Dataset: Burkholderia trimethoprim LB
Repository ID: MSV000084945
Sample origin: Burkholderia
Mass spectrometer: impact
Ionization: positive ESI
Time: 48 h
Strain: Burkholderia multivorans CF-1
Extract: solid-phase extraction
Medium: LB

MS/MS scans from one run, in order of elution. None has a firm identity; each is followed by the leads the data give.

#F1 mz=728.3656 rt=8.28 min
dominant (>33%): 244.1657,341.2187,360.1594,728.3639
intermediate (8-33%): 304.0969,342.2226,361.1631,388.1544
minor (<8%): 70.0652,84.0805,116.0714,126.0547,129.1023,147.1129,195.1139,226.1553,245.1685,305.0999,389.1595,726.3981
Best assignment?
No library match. Formula: undetermined. Low-mass fragments fit 147.1129 C6H15N2O2+, 70.0652 C4H8N+.

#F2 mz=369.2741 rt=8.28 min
dominant (>33%): 125.0594 [C7H9O2+],351.2647 [C20H35N2O3+ (loss of H2O)],369.2747 [C20H37N2O4+ precursor]
intermediate (8-33%): 84.0805 [C5H10N+],97.0649 [C6H9O+],107.0501,107.0854 [C8H11+],113.0588 [C6H9O2+],130.0862 [C6H12NO2+],222.1872,223.1692 [C14H23O2+ (loss of C6H14N2O2)],352.2677,367.2188
minor (<8%): 82.0659 [C5H8N+],95.0841,124.0754 [C7H10NO+],126.0637,147.1118 [C6H15N2O2+]
What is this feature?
Likely formula C20H36N2O4 ([M+H]+, ion C20H37N2O4+). Estimated probability 0.75.

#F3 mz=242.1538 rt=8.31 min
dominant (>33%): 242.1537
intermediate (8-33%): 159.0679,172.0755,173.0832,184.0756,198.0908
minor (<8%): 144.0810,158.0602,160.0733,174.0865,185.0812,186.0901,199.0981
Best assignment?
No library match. Formula candidates: C16H20NO+ (score 0.94, explains 70%). Top candidate: [M+H]+ of C16H19NO. If C16H20NO+: peaks explained: 198.0908 C13H12NO+, 184.0756 C12H10NO+, 172.0755 C11H10NO+, 158.0602 C10H8NO+, 144.0810 C10H10N+.

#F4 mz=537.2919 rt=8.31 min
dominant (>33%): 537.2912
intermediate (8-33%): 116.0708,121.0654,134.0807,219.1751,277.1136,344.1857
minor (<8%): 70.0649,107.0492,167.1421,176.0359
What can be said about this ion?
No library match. Formula: undetermined. Low-mass fragments fit 134.0807 C5H12NO3+, 116.0708 C5H10NO2+, 107.0492 C7H7O+, 70.0649 C4H8N+. Commonly read as 70.0649 (proline immonium), though other structures fit.

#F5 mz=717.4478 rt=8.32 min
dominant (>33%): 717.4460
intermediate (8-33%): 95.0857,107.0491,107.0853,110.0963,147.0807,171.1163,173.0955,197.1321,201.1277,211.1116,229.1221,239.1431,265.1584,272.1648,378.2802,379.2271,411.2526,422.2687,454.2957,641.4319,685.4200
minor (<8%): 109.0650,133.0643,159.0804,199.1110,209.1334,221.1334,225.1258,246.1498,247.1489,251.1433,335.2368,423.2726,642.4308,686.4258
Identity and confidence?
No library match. Formula: undetermined. Low-mass fragments fit 173.0955 C12H13O+, 171.1163 C13H15+, 133.0643 C9H9O+, 110.0963 C7H12N+, 109.0650 C7H9O+, 107.0853 C8H11+, 107.0491 C7H7O+, 95.0857 C7H11+.

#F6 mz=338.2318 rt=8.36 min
dominant (>33%): 338.2326 [C19H32NO4+ precursor]
intermediate (8-33%): 206.1896 [C14H24N+ (loss of C5H8O4)],230.1887
minor (<8%): 94.0654 [C6H8N+]
Identity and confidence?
Ion formula probably C19H32NO4+. Estimated probability 0.78.
Possible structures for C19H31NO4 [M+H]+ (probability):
- CCCCCC(O)C=CC1CCC2CC(NOCCC(=O)O)=CC12 (0.24)
- other (0.76)

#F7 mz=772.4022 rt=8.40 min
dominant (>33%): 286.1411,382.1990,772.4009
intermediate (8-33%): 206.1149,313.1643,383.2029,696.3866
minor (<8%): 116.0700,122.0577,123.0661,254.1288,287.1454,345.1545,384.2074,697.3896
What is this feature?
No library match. Formula: undetermined. Low-mass fragments fit 123.0661 C5H7N4+, 116.0700 C5H10NO2+.

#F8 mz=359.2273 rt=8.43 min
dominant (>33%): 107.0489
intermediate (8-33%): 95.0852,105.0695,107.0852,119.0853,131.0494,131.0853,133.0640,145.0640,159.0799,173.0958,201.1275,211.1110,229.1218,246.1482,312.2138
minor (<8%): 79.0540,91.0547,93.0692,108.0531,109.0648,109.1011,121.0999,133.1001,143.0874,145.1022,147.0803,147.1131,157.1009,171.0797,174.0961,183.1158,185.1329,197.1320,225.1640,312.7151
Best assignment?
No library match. Formula: undetermined. Low-mass fragments fit 159.0799 C11H11O+, 157.1009 C12H13+, 131.0853 C10H11+, 119.0853 C9H11+, 109.1011 C8H13+, 107.0852 C8H11+, 107.0489 C7H7O+, 105.0695 C8H9+, 95.0852 C7H11+, 79.0540 C6H7+.

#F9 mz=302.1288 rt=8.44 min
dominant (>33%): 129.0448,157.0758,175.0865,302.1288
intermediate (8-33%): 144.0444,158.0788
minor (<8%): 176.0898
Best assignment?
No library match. Formula candidates: C19H16N3O+ (score 0.27, explains 83%); C16H17FN3O2+ (score 0.23, explains 83%). Low-mass fragments fit 157.0758 C10H9N2+, 129.0448 C8H5N2+.

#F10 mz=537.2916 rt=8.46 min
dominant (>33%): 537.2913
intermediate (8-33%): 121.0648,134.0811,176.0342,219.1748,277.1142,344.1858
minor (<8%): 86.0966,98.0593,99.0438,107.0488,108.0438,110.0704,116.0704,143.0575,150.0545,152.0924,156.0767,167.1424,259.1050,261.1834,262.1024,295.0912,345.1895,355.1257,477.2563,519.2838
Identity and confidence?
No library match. Formula: undetermined. Low-mass fragments fit 167.1424 C11H19O+, 156.0767 C6H10N3O2+, 152.0924 C6H10N5+, 150.0545 C8H8NO2+, 134.0811 C5H12NO3+, 121.0648 C8H9O+, 116.0704 C5H10NO2+, 108.0438 C6H6NO+, 107.0488 C7H7O+, 99.0438 C5H7O2+, 86.0966 C5H12N+.

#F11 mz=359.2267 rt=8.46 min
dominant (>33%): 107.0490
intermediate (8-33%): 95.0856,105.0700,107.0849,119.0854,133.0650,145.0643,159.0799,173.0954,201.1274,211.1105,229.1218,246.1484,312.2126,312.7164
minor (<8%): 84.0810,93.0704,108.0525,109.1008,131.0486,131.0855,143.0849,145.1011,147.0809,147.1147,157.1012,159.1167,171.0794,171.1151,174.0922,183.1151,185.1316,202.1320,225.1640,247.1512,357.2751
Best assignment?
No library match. Formula: undetermined. Low-mass fragments fit 159.0799 C11H11O+, 157.1012 C12H13+, 145.1011 C11H13+, 145.0643 C10H9O+, 131.0855 C10H11+, 131.0486 C9H7O+, 119.0854 C9H11+, 107.0849 C8H11+, 107.0490 C7H7O+, 105.0700 C8H9+, 95.0856 C7H11+, 84.0810 C5H10N+.

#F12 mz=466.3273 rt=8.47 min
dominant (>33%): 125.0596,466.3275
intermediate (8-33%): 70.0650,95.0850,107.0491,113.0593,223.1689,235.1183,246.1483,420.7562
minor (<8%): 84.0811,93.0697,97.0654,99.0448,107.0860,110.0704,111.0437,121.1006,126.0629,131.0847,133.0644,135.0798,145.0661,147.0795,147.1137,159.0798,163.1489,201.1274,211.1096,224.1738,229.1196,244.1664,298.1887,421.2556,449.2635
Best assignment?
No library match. Formula candidates: C25H44N3O5+ (score 0.21, explains 68%); C23H49NO6P+ (score 0.09, explains 69%). Low-mass fragments fit 135.0798 C9H11O+, 125.0596 C7H9O2+, 113.0593 C6H9O2+, 107.0491 C7H7O+, 95.0850 C7H11+, 84.0811 C5H10N+, 70.0650 C4H8N+.

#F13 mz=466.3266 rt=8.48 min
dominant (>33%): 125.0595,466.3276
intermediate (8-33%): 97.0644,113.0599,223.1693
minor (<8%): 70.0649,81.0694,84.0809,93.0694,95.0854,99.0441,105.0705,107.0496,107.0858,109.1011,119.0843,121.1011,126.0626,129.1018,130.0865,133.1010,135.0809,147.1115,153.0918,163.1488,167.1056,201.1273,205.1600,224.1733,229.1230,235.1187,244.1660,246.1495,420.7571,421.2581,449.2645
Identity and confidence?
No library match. Formula: undetermined. Low-mass fragments fit 125.0595 C7H9O2+, 113.0599 C6H9O2+, 97.0644 C6H9O+, 95.0854 C7H11+, 84.0809 C5H10N+, 70.0649 C4H8N+.

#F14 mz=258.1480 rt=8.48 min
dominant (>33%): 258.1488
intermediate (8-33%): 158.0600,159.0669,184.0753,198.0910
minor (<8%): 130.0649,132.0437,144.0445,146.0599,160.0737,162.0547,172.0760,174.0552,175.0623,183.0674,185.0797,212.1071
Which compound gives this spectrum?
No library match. Formula: undetermined. Neutral losses: C2H6O to 212.1071. Low-mass fragments fit 130.0649 C9H8N+. Commonly read as 130.0649 (indole methylene), though other structures fit.

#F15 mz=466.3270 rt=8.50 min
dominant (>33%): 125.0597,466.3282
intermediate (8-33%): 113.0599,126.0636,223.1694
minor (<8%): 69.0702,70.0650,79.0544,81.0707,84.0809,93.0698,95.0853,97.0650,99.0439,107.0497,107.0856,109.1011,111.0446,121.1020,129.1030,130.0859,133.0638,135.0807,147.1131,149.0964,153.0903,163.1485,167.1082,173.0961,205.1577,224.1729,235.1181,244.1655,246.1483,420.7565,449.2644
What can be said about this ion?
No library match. Formula candidates: C25H44N3O5+ (score 0.58, explains 81%). Top candidate: [M+H]+ of C25H43N3O5. If C25H44N3O5+: main product ions: 223.1694 C14H23O2+, 163.1485 C12H19+, 147.1131 C6H15N2O2+, 125.0597 C7H9O2+, 113.0599 C6H9O2+, 97.0650 C6H9O+, 84.0809 C5H10N+, 70.0650 C4H8N+.

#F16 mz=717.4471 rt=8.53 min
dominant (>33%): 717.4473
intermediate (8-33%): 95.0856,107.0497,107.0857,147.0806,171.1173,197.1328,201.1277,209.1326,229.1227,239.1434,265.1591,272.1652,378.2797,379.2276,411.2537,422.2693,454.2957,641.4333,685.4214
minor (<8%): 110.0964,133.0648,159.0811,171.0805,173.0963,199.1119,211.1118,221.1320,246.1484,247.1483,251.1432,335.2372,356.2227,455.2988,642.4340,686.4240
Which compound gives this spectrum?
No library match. Formula: undetermined. Neutral losses: CH4O to 685.4214. Low-mass fragments fit 110.0964 C7H12N+, 107.0857 C8H11+, 95.0856 C7H11+.
